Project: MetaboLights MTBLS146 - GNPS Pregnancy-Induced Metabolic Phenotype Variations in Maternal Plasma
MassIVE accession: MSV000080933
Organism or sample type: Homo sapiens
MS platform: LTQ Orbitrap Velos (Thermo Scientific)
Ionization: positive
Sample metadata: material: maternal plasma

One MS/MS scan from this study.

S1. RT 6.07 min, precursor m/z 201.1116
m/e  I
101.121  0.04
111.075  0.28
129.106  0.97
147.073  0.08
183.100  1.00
Tentative composition C10H17O4+. A better scan would help confirm this. Much of the strong signal is not assigned to this ion.
